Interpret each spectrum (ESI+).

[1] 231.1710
strong (>30%): 86.0973 [C5H12N+] 231.1713 [C11H23N2O3+ (precursor)]
medium (5-30%): 84.0808 [C5H10N+] 129.1025 [C6H13N2O+] 159.0928 170.0632 173.0818 175.1239 185.1646 [C10H21N2O+ (CH2O2 lost)] 187.1452 [C9H19N2O2+ (C2H4O lost)]
C11H23N2O3+; most likely C11H22N2O3 as [M+H]+. No structure assigned. Class: Carboxylic acids and derivatives. Retention time: 1.7 min.
Possible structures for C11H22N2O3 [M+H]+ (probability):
  0.06 CCCCNCC(=O)NC(C(=O)O)C(C)C
  0.04 Leucylvaline, CC(C)CC(N)C(=O)NC(C(=O)O)C(C)C
  0.90 not listed

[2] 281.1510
strong (>30%): 136.0764 [C8H10NO+] 281.1508 [C14H21N2O4+ (precursor)]
medium (5-30%): 84.0806 [C5H10N+] 86.0972 [C5H12N+] 102.0590 129.1031 [C6H13N2O+] 137.0786 147.1121 [C6H15N2O2+] 167.1209 244.1653
Tentatively Tyrosyl-Valine, CC(C)C(NC(=O)C(N)Cc1ccc(O)cc1)C(=O)O or a related isomer (C14H20N2O4, [M+H]+). Class: Carboxylic acids and derivatives. Retention time: 1.7 min.
Possible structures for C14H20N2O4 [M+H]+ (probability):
  0.20 Tyrosyl-Valine, CC(C)C(NC(=O)C(N)Cc1ccc(O)cc1)C(=O)O
  0.04 CCCC(NC(=O)C(N)Cc1ccc(O)cc1)C(=O)O (in silico)
  0.76 not listed

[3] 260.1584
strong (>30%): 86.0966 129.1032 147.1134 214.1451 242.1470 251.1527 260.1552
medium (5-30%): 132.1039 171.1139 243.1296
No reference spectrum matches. No confident formula. Losses from the precursor: H2O to 242.1470. By mass alone: 86.0966 C5H12N+. Commonly read as 86.0966 (leucine or isoleucine immonium), though other structures fit. Retention time: 1.7 min.

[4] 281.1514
strong (>30%): 136.0766 [C8H10NO+] 281.1482 [C14H21N2O4+ (precursor)]
medium (5-30%): 84.0827 86.0962 [C5H12N+] 120.0799 [C8H10N+] 130.0865 [C6H12NO2+] 175.1230 [C11H15N2+] 182.0827 [C9H12NO3+ (C5H9NO lost)] 272.1730 273.1791
[M+H]+ of C14H20N2O4; probably Tyrosyl-Valine, CC(C)C(NC(=O)C(N)Cc1ccc(O)cc1)C(=O)O or a near isomer. Class: Carboxylic acids and derivatives. Retention time: 1.7 min.
Possible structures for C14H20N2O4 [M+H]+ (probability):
  0.78 Tyrosyl-Valine, CC(C)C(NC(=O)C(N)Cc1ccc(O)cc1)C(=O)O
  0.22 not listed

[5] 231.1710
strong (>30%): 86.0966 [C5H12N+] 231.1707 [C11H23N2O3+ (precursor)]
medium (5-30%): 84.0813 [C5H10N+] 85.0298 [C4H5O2+] 110.0736 129.1031 [C6H13N2O+] 130.0872 [C6H12NO2+] 187.1446 [C9H19N2O2+ (C2H4O lost)] 223.0906 223.1160
C11H23N2O3+; most likely C11H22N2O3 as [M+H]+. No structure assigned. Class: Carboxylic acids and derivatives. Retention time: 1.7 min.

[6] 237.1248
strong (>30%): 120.0805 [C8H10N+] 237.1254 [C12H17N2O3+ (precursor)]
medium (5-30%): 86.0982 121.0836 147.1147
weak (<5%): 84.0450 [C4H6NO+] 84.0808 [C5H10N+] 116.0724 129.1006 130.0889
C12H17N2O3+; most likely C12H16N2O3 as [M+H]+. No structure assigned. This scan alone may not settle the call. Retention time: 1.7 min.
Possible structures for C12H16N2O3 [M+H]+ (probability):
  0.18 beta-Ala-Phe, NCCC(=O)NC(Cc1ccccc1)C(=O)O
  0.09 Ala-phe, CC(N)C(=O)NC(Cc1ccccc1)C(=O)O
  0.73 not listed

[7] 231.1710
strong (>30%): 86.0963 [C5H12N+] 231.1716 [C11H23N2O3+ (precursor)]
medium (5-30%): 84.0446 [C4H6NO+] 84.0817 [C5H10N+] 129.1022 [C6H13N2O+] 147.1134 [C6H15N2O2+ (C5H8O lost)] 159.0922 175.1165 187.1443 [C9H19N2O2+ (C2H4O lost)] 223.1100
C11H23N2O3+; most likely C11H22N2O3 as [M+H]+. No structure assigned. Class: Carboxylic acids and derivatives. Retention time: 1.7 min.
Possible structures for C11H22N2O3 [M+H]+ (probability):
  0.06 CCCCNCC(=O)NC(C(=O)O)C(C)C
  0.04 Leucylvaline, CC(C)CC(N)C(=O)NC(C(=O)O)C(C)C
  0.90 not listed

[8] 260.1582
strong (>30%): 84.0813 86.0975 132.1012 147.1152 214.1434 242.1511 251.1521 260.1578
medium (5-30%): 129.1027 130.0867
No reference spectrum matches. No confident formula. By mass alone: 86.0975 C5H12N+. Commonly read as 86.0975 (leucine or isoleucine immonium), though other structures fit. Retention time: 1.7 min.

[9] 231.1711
strong (>30%): 86.0966 [C5H12N+] 231.1701 [C11H23N2O3+ (precursor)]
medium (5-30%): 84.0450 [C4H6NO+] 84.0807 [C5H10N+] 85.0276 [C4H5O2+] 90.0582 110.0706 129.1028 [C6H13N2O+] 187.1419 223.1134
C11H23N2O3+; most likely C11H22N2O3 as [M+H]+. No structure assigned. Class: Carboxylic acids and derivatives. Retention time: 1.7 min.
Possible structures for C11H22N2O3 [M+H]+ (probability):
  0.06 CCCCNCC(=O)NC(C(=O)O)C(C)C
  0.04 Leucylvaline, CC(C)CC(N)C(=O)NC(C(=O)O)C(C)C
  0.90 not listed

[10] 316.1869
strong (>30%): 86.0959 [C5H12N+] 215.1400 [C10H19N2O3+] 316.1852 [C14H26N3O5+ (precursor)]
medium (5-30%): 129.1036 [C6H13N2O+] 158.0936 [C6H12N3O2+] 171.1115 186.0876 [C7H12N3O3+] 187.0719 [C7H11N2O4+] 201.1256 [C9H17N2O3+] 314.1846
Best ion formula, uncertain: C14H26N3O5+. Retention time: 1.7 min.

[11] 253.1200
strong (>30%): 86.0978 [C5H12N+] 120.0796 166.0869 [C9H12NO2+ (C3H5NO2 lost)] 253.1191 [C12H17N2O4+ (precursor)]
medium (5-30%): 84.0800 [C5H10N+] 129.1023 [C6H13N2O+] 147.1120 207.1149 [C11H15N2O2+ (CH2O2 lost)] 208.1131 235.1108
[M+H]+ of C12H16N2O4; probably Ser-phe, NC(CO)C(=O)NC(Cc1ccccc1)C(=O)O or a near isomer. Class: Carboxylic acids and derivatives. Retention time: 1.7 min.
Possible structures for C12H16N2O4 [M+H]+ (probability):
  0.71 Ser-phe, NC(CO)C(=O)NC(Cc1ccccc1)C(=O)O
  0.29 not listed

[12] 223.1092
strong (>30%): 86.0963 [C5H12N+] 120.0811 [C8H10N+] 166.0866 [C9H12NO2+ (C2H3NO lost)] 173.1299 223.1088 [C11H15N2O3+ (precursor)]
medium (5-30%): 84.0805 [C5H10N+] 129.1029 147.1133 177.1022 [C10H13N2O+ (CH2O2 lost)] 201.1250
[M+H]+ of C11H14N2O3; probably Glycyl-phenylalanine, NCC(=O)NC(Cc1ccccc1)C(=O)O or a near isomer. Class: Carboxylic acids and derivatives. Retention time: 1.7 min.
Possible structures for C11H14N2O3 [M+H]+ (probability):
  0.85 Glycyl-phenylalanine, NCC(=O)NC(Cc1ccccc1)C(=O)O
  0.15 not listed

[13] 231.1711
strong (>30%): 86.0965 [C5H12N+] 231.1710 [C11H23N2O3+ (precursor)]
medium (5-30%): 84.0806 [C5H10N+] 129.1020 [C6H13N2O+]
weak (<5%): 87.1015 118.0872 [C5H12NO2+] 132.1030 175.1207 187.1461 [C9H19N2O2+ (C2H4O lost)] 213.1383
C11H23N2O3+; most likely C11H22N2O3 as [M+H]+. No structure assigned. Class: Carboxylic acids and derivatives. Retention time: 1.8 min.
Possible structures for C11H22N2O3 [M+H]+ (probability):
  0.06 CCCCNCC(=O)NC(C(=O)O)C(C)C
  0.04 Leucylvaline, CC(C)CC(N)C(=O)NC(C(=O)O)C(C)C
  0.90 not listed

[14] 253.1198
strong (>30%): 86.0963 [C5H12N+] 120.0809 [C8H10N+] 166.0859 [C9H12NO2+ (C3H5NO2 lost)] 253.1198 [C12H17N2O4+ (precursor)]
medium (5-30%): 84.0812 [C5H10N+] 129.1039 [C6H13N2O+] 147.1147 207.1144 [C11H15N2O2+ (CH2O2 lost)] 240.1360 244.1372
[M+H]+ of C12H16N2O4; probably Ser-phe, NC(CO)C(=O)NC(Cc1ccccc1)C(=O)O or a near isomer. Class: Carboxylic acids and derivatives. Retention time: 1.8 min.
Possible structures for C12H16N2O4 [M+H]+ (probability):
  0.70 Ser-phe, NC(CO)C(=O)NC(Cc1ccccc1)C(=O)O
  0.30 not listed

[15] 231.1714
strong (>30%): 86.0967 [C5H12N+] 231.1713 [C11H23N2O3+ (precursor)]
medium (5-30%): 84.0802 [C5H10N+] 185.1671
weak (<5%): 87.1013 110.0713 120.0807 129.1008 187.1457
C11H23N2O3+; most likely C11H22N2O3 as [M+H]+. No structure assigned. Class: Carboxylic acids and derivatives. This scan alone may not settle the call. Retention time: 1.8 min.
Possible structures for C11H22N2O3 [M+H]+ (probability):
  0.30 CCCCNCC(=O)NC(C(=O)O)C(C)C
  0.11 Leucylvaline, CC(C)CC(N)C(=O)NC(C(=O)O)C(C)C
  0.06 H-Ile-Val-OH, CCC(C)C(N)C(=O)NC(C(=O)O)C(C)C
  0.04 Valylleucine, CC(C)CC(NC(=O)C(N)C(C)C)C(=O)O
  0.49 not listed

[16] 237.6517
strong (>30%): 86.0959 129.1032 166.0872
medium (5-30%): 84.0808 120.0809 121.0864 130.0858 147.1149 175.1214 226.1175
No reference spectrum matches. No confident formula. Retention time: 1.8 min.

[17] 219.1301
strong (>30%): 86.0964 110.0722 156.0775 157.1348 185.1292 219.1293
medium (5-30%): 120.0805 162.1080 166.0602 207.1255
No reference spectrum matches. No confident formula. By mass alone: 157.1348 C8H17N2O+. Retention time: 1.8 min.

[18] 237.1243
strong (>30%): 86.0962 [C5H12N+] 120.0810 [C8H10N+] 166.0879 [C9H12NO2+ (C3H5NO lost)] 237.1256 [C12H17N2O3+ (precursor)]
medium (5-30%): 84.0810 [C5H10N+] 129.1051 147.1135 173.1284 191.1205 226.1199
C12H17N2O3+; most likely C12H16N2O3 as [M+H]+. No structure assigned. Class: Carboxylic acids and derivatives. Retention time: 1.8 min.
Possible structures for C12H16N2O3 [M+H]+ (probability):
  0.32 Ala-phe, CC(N)C(=O)NC(Cc1ccccc1)C(=O)O
  0.14 beta-Ala-Phe, NCCC(=O)NC(Cc1ccccc1)C(=O)O
  0.54 not listed

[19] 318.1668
strong (>30%): 86.0977 [C5H12N+] 132.1024 [C6H14NO2+] 159.0777 [C6H11N2O3+] 187.0715 [C7H11N2O4+] 189.1232 [C8H17N2O3+] 201.1243 [C9H17N2O3+] 300.1578 [C13H22N3O5+ (H2O lost)] 309.6724 316.1820 318.1653 [C13H24N3O6+ (precursor)]
Best ion formula, uncertain: C13H24N3O6+. Retention time: 1.8 min.
Possible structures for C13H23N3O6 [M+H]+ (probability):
  0.14 Glu-Gly-Ile, CCC(C)C(NC(=O)CNC(=O)C(N)CCC(=O)O)C(=O)O
  0.10 Gly-Glu-Leu, CC(C)CC(NC(=O)C(CCC(=O)O)NC(=O)CN)C(=O)O
  0.08 Glu-Gly-Leu, CC(C)CC(NC(=O)CNC(=O)C(N)CCC(=O)O)C(=O)O
  0.05 Ala-Asp-Leu, CC(C)CC(NC(=O)C(CC(=O)O)NC(=O)C(C)N)C(=O)O
  0.63 not listed

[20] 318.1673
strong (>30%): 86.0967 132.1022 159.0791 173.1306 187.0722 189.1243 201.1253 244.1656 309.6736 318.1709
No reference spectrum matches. No confident formula. Losses from the precursor: C2H2O3 to 244.1656, C5H7NO3 to 189.1243. By mass alone: 86.0967 C5H12N+. Commonly read as 86.0967 (leucine or isoleucine immonium), though other structures fit. Retention time: 1.9 min.

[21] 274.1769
strong (>30%): 84.0808 [C5H10N+] 86.0968 [C5H12N+] 115.0855 [C5H11N2O+] 120.0815 [C8H10N+] 129.1025 [C6H13N2O+] 143.0828 [C6H11N2O2+] 143.1198 157.0998 175.1190 274.1763 [C12H24N3O4+ (precursor)]
C12H24N3O4+; most likely C12H23N3O4 as [M+H]+. No structure assigned. Retention time: 1.9 min.

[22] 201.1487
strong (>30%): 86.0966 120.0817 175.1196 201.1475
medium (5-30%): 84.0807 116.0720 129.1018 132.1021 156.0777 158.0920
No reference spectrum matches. No confident formula. Retention time: 1.9 min.

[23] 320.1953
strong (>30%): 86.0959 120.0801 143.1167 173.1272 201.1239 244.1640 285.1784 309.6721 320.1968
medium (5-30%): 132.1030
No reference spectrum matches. No confident formula. By mass alone: 132.1030 C6H14NO2+, 86.0959 C5H12N+. Commonly read as 86.0959 (leucine or isoleucine immonium), though other structures fit. Retention time: 1.9 min.

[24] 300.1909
strong (>30%): 86.0965 [C5H12N+] 187.1087 [C8H15N2O3+] 300.1917 [C14H26N3O4+ (precursor)]
medium (5-30%): 129.1032 [C6H13N2O+] 143.1184 [C7H15N2O+] 185.1701 211.1479 213.1617 [C11H21N2O2+ (C3H5NO2 lost)] 215.1291 [C11H19O4+ (C3H7N3 lost)] 272.1705
C14H26N3O4+; most likely C14H25N3O4 as [M+H]+. No structure assigned. This scan alone may not settle the call. Retention time: 1.9 min.
Possible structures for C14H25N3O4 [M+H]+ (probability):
  0.28 Ala-Pro-Ile, CCC(C)C(NC(=O)C1CCCN1C(=O)C(C)N)C(=O)O
  0.11 Ala-Pro-Leu, CC(C)CC(NC(=O)C1CCCN1C(=O)C(C)N)C(=O)O
  0.61 not listed

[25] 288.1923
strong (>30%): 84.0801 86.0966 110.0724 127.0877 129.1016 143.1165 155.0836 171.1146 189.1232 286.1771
C13H26N3O4+; most likely C13H25N3O4 as [M+H]+. No structure assigned. Retention time: 1.9 min.

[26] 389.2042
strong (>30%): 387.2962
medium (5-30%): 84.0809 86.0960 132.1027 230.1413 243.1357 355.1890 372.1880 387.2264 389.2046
C16H29N4O7+; most likely C16H28N4O7 as [M+H]+. No structure assigned. Retention time: 1.9 min.

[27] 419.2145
strong (>30%): 173.0926 [C7H13N2O3+] 201.0873 [C8H13N2O4+] 219.1352 [C9H19N2O4+] 417.2343 419.2163 [C17H31N4O8+ (precursor)]
medium (5-30%): 86.0972 [C5H12N+] 132.1013 [C6H14NO2+] 173.1282 [C8H17N2O2+] 217.1578 288.1226 [C16H18NO4+]
C17H31N4O8+; most likely C17H30N4O8 as [M+H]+. No structure assigned. Retention time: 2.0 min.

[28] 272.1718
strong (>30%): 272.1728 [C11H22N5O3+ (precursor)]
medium (5-30%): 84.0791 86.0966 [C5H12N+] 129.1042 140.0811 [C6H10N3O+] 157.0955 157.1321 175.1191 [C6H15N4O2+ (C5H7NO lost)] 199.1789 261.1522
C11H22N5O3+; most likely C11H21N5O3 as [M+H]+. No structure assigned. Class: Carboxylic acids and derivatives. Retention time: 2.0 min.

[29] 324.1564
strong (>30%): 86.0961 [C5H12N+] 120.0808 [C8H10N+] 159.0773 [C6H11N2O3+] 166.0870 [C9H12NO2+] 253.1206 [C12H17N2O4+ (C3H5NO lost)]
medium (5-30%): 113.0679 129.1022 [C6H13N2O+] 131.0830 [C5H11N2O2+] 147.1133 [C6H15N2O2+] 324.1542 [C15H22N3O5+ (precursor)]
[M+H]+ of C15H21N3O5; probably Ala-Ser-Phe, CC(N)C(=O)NC(CO)C(=O)NC(Cc1ccccc1)C(=O)O or a near isomer. Retention time: 2.0 min.
Possible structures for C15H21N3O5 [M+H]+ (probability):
  0.73 Ala-Ser-Phe, CC(N)C(=O)NC(CO)C(=O)NC(Cc1ccccc1)C(=O)O
  0.27 not listed

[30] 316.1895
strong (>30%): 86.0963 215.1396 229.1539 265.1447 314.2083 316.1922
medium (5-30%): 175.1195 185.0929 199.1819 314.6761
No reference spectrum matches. No confident formula. By mass alone: 86.0963 C5H12N+. Commonly read as 86.0963 (leucine or isoleucine immonium), though other structures fit. Retention time: 2.0 min.

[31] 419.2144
strong (>30%): 86.0967 [C5H12N+] 120.0819 [C8H10N+] 132.1032 [C6H14NO2+] 173.0940 [C7H13N2O3+] 173.1274 201.0886 [C8H13N2O4+] 219.1340 [C9H19N2O4+] 288.1176 [C11H18N3O6+] 401.2116 419.2119 [C17H31N4O8+ (precursor)]
C17H31N4O8+; most likely C17H30N4O8 as [M+H]+. No structure assigned. This scan alone may not settle the call. Retention time: 2.0 min.

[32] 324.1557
strong (>30%): 120.0807 [C8H10N+] 159.0764 [C6H11N2O3+] 166.0872 [C9H12NO2+] 253.1198 [C12H17N2O4+ (C3H5NO lost)] 324.1565 [C15H22N3O5+ (precursor)]
medium (5-30%): 86.0957 [C5H12N+] 129.1021 [C6H13N2O+] 131.0814 [C5H11N2O2+] 167.0925 207.1119 [C11H15N2O2+]
[M+H]+ of C15H21N3O5; probably Ala-Ser-Phe, CC(N)C(=O)NC(CO)C(=O)NC(Cc1ccccc1)C(=O)O or a near isomer. Retention time: 2.0 min.
Possible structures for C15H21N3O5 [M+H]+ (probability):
  0.74 Ala-Ser-Phe, CC(N)C(=O)NC(CO)C(=O)NC(Cc1ccccc1)C(=O)O
  0.26 not listed

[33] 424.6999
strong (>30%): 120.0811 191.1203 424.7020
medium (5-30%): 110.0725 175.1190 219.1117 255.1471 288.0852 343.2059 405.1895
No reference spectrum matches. No confident formula. By mass alone: 120.0811 C8H10N+. Commonly read as 120.0811 (phenylalanine immonium), though other structures fit. Retention time: 2.0 min.

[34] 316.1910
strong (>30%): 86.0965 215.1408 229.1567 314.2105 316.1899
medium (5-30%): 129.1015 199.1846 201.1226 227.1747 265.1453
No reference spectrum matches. No confident formula. By mass alone: 86.0965 C5H12N+. Commonly read as 86.0965 (leucine or isoleucine immonium), though other structures fit. Retention time: 2.0 min.

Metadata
Organism: Mus musculus
Mass spectrometer: maXis
Run details: method: reverse phase C18, ESI positive, maXis Impact HD; extract: ethanol-water (9:1); material: feces
Project: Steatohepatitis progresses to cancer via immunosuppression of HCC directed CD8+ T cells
